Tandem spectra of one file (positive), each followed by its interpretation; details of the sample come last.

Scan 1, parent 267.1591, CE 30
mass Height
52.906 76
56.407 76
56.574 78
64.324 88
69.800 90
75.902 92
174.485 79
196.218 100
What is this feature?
Best ion formula, uncertain: C15H23O4+. A better scan would help confirm this. Some main peaks are unassigned, so the spectrum may be mixed. Elutes at 391 s.

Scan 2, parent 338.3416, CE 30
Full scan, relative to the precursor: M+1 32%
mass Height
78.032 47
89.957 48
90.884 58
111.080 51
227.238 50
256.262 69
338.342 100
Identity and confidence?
Best ion formula, uncertain: C22H44NO+. Elutes at 394 s.

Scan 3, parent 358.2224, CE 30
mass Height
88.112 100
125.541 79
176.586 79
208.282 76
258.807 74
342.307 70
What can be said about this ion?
Best ion formula, uncertain: C18H32NO6+. Another ion of the same compound would help confirm this. Some main peaks are unassigned, so the spectrum may be mixed. The spectrum may be mixed. Elutes at 390 s.

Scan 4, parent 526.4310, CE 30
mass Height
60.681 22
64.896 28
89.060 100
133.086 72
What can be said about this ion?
Best ion formula, uncertain: C27H60NO8+. Confidence 0.62. Elutes at 391 s.

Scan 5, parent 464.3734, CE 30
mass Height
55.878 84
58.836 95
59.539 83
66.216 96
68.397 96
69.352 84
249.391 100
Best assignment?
Best ion formula, uncertain: C28H50NO4+. A better scan would help confirm this. Some main peaks are unassigned, so the spectrum may be mixed. The spectrum may be mixed. Elutes at 391 s.

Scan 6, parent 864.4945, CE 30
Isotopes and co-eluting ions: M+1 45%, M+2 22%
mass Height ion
130.880 4
162.956 31 C2H5KO4P+
174.000 5
184.074 100
321.223 4
338.953 4
358.300 4
491.186 5
668.941 4
805.415 21
821.264 4
864.486 5 C48H76KNO8P+ (precursor)
Identity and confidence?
Probably PC 40:10, C48H76NO8P, as [M+K]+. Another ion of the same compound would help confirm this. Confidence 0.89. Elutes at 392 s.

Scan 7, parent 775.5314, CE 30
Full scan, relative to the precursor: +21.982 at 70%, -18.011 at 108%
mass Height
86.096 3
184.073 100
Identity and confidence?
Tentatively the lipid PS 35:2 (C41H76NO10P, [M+H]+). The selected precursor is its M+1 isotope peak. Confidence 0.66. Elutes at 388 s.

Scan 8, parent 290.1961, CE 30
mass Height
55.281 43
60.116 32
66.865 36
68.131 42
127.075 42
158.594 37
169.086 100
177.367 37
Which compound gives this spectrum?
Best ion formula, uncertain: C14H28NO5+. A better scan would help confirm this. Some main peaks are unassigned, so the spectrum may be mixed. The spectrum may be mixed. Elutes at 391 s.

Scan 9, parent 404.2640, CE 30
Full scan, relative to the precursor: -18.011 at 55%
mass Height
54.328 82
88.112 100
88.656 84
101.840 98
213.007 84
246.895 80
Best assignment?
Best ion formula, uncertain: C20H38NO7+. A better scan would help confirm this. Some main peaks are unassigned, so the spectrum may be mixed. Elutes at 392 s.

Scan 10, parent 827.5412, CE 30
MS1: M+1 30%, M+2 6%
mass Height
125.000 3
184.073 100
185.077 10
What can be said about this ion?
[M+H]+ of PC 40:10, C48H76NO8P. The selected precursor is its M+1 isotope peak. Confidence 0.92. Elutes at 389 s.

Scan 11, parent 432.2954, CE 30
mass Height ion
66.254 25
67.551 20
88.112 100 C5H14N+
159.066 26 C7H11O4+
168.467 18
208.538 20
Best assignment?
Best ion formula, uncertain: C22H42NO7+. A better scan would help confirm this. Confidence 0.71. The spectrum may be mixed. Elutes at 388 s.

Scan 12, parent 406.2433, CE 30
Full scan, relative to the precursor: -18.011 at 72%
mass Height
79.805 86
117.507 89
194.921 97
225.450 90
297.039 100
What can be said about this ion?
Best ion formula, uncertain: C19H36NO8+. A better scan would help confirm this. Some main peaks are unassigned, so the spectrum may be mixed. Elutes at 393 s.

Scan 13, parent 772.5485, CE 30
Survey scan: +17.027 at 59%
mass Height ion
138.644 5
140.690 6
184.073 100 C5H15NO4P+
342.701 5
556.600 6
Identity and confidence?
Probably PC 34:3;O, C42H78NO9P, as [M+H]+. Confidence 0.72. Elutes at 393 s.

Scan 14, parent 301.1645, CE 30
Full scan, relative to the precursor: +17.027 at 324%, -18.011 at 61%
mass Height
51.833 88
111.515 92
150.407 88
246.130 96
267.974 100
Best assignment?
Ion formula C15H25O6+; adduct and structure open. Another ion of the same compound would help confirm this. Some main peaks are unassigned, so the spectrum may be mixed. Elutes at 393 s.

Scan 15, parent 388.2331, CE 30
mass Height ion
65.027 32 C4H3N+•
76.989 25
88.112 100 C5H14N+
160.164 26
222.230 27
315.072 29
Identity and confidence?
Best ion formula, uncertain: C19H34NO7+. Another ion of the same compound would help confirm this. Confidence 0.72. The spectrum may be mixed. Elutes at 389 s.

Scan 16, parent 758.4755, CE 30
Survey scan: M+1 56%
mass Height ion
91.054 36 C7H7+
93.070 28 C7H9+
95.085 29 C7H11+
105.070 34 C8H9+
107.085 21 C8H11+
117.070 24 C9H9+
119.086 41 C9H11+
121.102 31 C9H13+
131.086 26 C10H11+
133.101 19 C10H13+
161.133 36
184.073 79 C5H15NO4P+
333.243 43
617.451 100
Best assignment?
Ion formula C43H69NO8P+; adduct and structure open. Likely class: Glycerophospholipids. Confidence 1.00. Elutes at 388 s.

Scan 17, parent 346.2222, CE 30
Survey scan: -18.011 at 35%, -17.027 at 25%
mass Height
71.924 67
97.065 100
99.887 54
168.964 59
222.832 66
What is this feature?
Best ion formula, uncertain: C17H32NO6+. A better scan would help confirm this. Some main peaks are unassigned, so the spectrum may be mixed. Elutes at 392 s.

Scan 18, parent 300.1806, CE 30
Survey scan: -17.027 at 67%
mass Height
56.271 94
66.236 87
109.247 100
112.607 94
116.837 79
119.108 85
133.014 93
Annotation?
Best ion formula, uncertain: C15H26NO5+. A better scan would help confirm this. Some main peaks are unassigned, so the spectrum may be mixed. Elutes at 389 s.

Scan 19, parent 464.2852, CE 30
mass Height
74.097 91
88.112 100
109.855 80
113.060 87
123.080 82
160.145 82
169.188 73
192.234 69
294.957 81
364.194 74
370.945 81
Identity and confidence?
Best ion formula, uncertain: C22H42NO9+. Another ion of the same compound would help confirm this. The spectrum may be mixed. Elutes at 387 s.

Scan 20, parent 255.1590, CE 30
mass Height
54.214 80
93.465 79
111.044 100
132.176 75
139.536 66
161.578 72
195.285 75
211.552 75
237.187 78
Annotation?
Ion formula C14H23O4+; adduct and structure open. A better scan would help confirm this. Some main peaks are unassigned, so the spectrum may be mixed. Elutes at 391 s.

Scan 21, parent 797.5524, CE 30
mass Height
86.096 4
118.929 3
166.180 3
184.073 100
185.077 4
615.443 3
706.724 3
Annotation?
Probably PC 36:5;O, C44H78NO9P, as [M+H]+. The selected precursor is its M+1 isotope peak. Confidence 0.79. Elutes at 394 s.

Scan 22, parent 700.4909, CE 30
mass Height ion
184.073 100 C5H15NO4P+
321.256 12
339.269 27
414.300 67
What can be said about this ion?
Tentatively the lipid PC 30:3 (C38H70NO8P, [M+H]+). Confidence 0.65. The spectrum may be mixed. Elutes at 388 s.

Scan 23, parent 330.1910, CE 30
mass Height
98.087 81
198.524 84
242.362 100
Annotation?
Best ion formula, uncertain: C16H28NO6+. A better scan would help confirm this. Some main peaks are unassigned, so the spectrum may be mixed. The spectrum may be mixed. Elutes at 390 s.

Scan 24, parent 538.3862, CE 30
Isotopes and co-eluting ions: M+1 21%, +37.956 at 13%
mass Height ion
62.060 14 C2H8NO+
83.732 9
118.602 8
150.656 8
155.009 9
397.366 100 C25H49O3+
412.550 8
Best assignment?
Tentatively the lipid LPE 22:0 (C27H56NO7P, [M+H]+). Confidence 0.65. Elutes at 390 s.

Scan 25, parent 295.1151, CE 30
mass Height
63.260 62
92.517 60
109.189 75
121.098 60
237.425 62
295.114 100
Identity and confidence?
Ion formula C13H20NaO6+; adduct and structure open. Another ion of the same compound would help confirm this. Some main peaks are unassigned, so the spectrum may be mixed. The spectrum may be mixed. Elutes at 390 s.

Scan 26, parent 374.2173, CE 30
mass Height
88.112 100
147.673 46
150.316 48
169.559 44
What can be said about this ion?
Best ion formula, uncertain: C18H32NO7+. A better scan would help confirm this. Some main peaks are unassigned, so the spectrum may be mixed. The spectrum may be mixed. Elutes at 389 s.

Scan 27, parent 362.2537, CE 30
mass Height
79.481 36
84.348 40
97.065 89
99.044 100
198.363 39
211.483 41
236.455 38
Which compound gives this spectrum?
Best ion formula, uncertain: C18H36NO6+. Some main peaks are unassigned, so the spectrum may be mixed. The spectrum may be mixed. Elutes at 390 s.

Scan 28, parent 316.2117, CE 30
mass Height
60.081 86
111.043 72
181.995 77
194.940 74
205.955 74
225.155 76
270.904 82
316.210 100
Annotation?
Ion formula C16H30NO5+; adduct and structure open. A better scan would help confirm this. Some main peaks are unassigned, so the spectrum may be mixed. The spectrum may be mixed. Elutes at 389 s.

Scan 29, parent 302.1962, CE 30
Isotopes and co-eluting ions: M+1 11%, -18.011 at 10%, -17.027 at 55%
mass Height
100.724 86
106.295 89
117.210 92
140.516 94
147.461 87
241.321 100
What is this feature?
Best ion formula, uncertain: C15H28NO5+. A better scan would help confirm this. Some main peaks are unassigned, so the spectrum may be mixed. Elutes at 389 s.

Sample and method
Sample origin: Caenorhabditis elegans
Acquired on: Thermo Orbitrap ID-X Tribrid
Material: whole worms (day 1 adults)
Medium: NGM plates with OP50, 51 mM NaCl
Method: positive mode lipidomics, C18
Time: day 1 adult
Genotype: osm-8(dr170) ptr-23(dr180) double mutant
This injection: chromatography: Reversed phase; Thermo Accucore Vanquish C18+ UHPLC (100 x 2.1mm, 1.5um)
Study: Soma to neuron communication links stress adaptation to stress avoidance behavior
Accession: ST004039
